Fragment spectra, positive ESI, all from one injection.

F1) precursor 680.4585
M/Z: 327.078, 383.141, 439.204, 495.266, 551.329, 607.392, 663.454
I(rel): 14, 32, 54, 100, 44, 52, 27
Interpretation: Ranked ion formulas (unconfirmed): C34H66NO12+ (95% of fragment height). Retention 11.0 min.

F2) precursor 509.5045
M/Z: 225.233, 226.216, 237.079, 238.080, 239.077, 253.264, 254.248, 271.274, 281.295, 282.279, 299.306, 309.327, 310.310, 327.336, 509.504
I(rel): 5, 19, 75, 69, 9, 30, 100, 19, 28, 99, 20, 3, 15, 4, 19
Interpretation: Tentative composition C32H65N2O2+. Retention 12.1 min.
Assigned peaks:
509.504 = C32H65N2O2+ precursor
310.310 = C20H40NO+
299.306 = C18H39N2O+
282.279 = C18H36NO+
281.295 = C18H37N2+
271.274 = C16H35N2O+
254.248 = C16H32NO+
253.264 = C16H33N2+
226.216 = C14H28NO+
225.233 = C14H29N2+
Candidates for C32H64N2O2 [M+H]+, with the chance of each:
N-[2-(tetradecanoylamino)ethyl]hexadecanamide, CCCCCCCCCCCCCCCC(=O)NCCNC(=O)CCCCCCCCCCCCC, p=0.17
not listed, p=0.83

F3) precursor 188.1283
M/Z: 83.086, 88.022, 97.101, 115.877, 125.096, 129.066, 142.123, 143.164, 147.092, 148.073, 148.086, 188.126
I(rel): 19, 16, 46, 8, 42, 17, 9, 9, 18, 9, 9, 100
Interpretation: Likely formula C9H17NO3 ([M+H]+, ion C9H18NO3+). This scan alone may not settle the call. Retention 10.8 min.
Assigned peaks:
188.126 = C9H18NO3+ precursor
142.123 = C8H16NO+ (CH2O2 lost)
125.096 = C8H13O+ (CH5NO2 lost)
97.101 = C7H13+ (C2H5NO3 lost)
83.086 = C6H11+

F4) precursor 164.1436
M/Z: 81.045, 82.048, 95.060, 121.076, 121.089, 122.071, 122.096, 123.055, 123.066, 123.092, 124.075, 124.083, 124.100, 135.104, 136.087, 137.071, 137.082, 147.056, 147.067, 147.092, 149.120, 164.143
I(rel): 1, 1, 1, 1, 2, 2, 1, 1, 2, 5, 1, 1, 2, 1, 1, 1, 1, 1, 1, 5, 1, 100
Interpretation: Tentative composition C11H18N+. Retention 12.9 min.

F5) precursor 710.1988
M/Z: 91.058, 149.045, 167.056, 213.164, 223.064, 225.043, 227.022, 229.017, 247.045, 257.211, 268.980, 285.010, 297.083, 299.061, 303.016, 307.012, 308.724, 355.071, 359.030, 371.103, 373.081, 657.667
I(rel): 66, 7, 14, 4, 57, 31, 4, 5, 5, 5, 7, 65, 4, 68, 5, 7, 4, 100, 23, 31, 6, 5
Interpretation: Likely siloxane background ion. Retention 11.6 min.

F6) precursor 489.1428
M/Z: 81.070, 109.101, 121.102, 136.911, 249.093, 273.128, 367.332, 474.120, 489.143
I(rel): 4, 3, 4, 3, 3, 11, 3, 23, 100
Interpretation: Low-mass fragments fit 121.102 C9H13+, 109.101 C8H13+, 81.070 C6H9+. Ranked ion formulas (unconfirmed): C24H26ClN2O7+ (83% of fragment height). Retention 11.1 min.

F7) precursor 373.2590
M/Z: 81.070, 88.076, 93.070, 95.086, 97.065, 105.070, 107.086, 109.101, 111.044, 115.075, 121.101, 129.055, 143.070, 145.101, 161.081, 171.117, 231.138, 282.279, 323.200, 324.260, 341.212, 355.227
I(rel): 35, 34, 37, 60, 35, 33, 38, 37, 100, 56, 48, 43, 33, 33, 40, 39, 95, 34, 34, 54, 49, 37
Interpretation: Tentative composition C20H37O6+. Retention 10.8 min.
Assigned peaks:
171.117 = C13H15+
161.081 = C7H13O4+
145.101 = C11H13+
143.070 = C7H11O3+
129.055 = C6H9O3+
121.101 = C9H13+
115.075 = C6H11O2+
111.044 = C6H7O2+
109.101 = C8H13+
107.086 = C8H11+
105.070 = C8H9+
97.065 = C6H9O+
95.086 = C7H11+
93.070 = C7H9+
81.070 = C6H9+

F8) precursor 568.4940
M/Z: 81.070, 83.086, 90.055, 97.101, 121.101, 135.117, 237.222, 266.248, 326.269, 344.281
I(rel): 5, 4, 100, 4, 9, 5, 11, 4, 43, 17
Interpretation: Likely formula C34H65NO5 ([M+H]+, ion C34H66NO5+). Retention 12.4 min.
Assigned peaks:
344.281 = C19H38NO4+
326.269 = C19H36NO3+
237.222 = C16H29O+
135.117 = C10H15+
121.101 = C9H13+
97.101 = C7H13+
90.055 = C3H8NO2+
83.086 = C6H11+
81.070 = C6H9+
Candidates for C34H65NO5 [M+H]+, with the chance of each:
COC(=O)CNC(=O)CC(CCCCCCCCCCC(C)C)OC(=O)CCCCCCCCCCCC(C)C (in silico), p=0.08
CCCCCCCCCCCCCC(CC(=O)NCC(=O)OC)OC(=O)CCCCCCCCCCCC(C)C (in silico), p=0.07
not listed, p=0.85

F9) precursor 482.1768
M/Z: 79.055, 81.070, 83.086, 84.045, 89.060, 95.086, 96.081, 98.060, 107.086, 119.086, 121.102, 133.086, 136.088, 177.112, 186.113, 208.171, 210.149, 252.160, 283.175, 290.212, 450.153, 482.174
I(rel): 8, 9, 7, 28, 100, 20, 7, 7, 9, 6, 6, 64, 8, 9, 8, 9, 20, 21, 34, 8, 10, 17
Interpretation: Low-mass fragments fit 133.086 C6H13O3+, 121.102 C9H13+, 119.086 C9H11+, 107.086 C8H11+, 98.060 C5H8NO+, 96.081 C6H10N+, 95.086 C7H11+, 89.060 C4H9O2+, 84.045 C4H6NO+, 83.086 C6H11+, 81.070 C6H9+, 79.055 C6H7+. Ranked ion formulas (unconfirmed): C21H28N3O10+ (96% of fragment height). Retention 11.1 min.

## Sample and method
Source given for the study: environmental samples
MS platform: Q Exactive
Method: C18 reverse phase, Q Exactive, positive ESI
Extract: solid phase extraction (PPL), methanol
Material: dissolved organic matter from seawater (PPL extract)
Data set: Lab ETNP 2017 and 2018
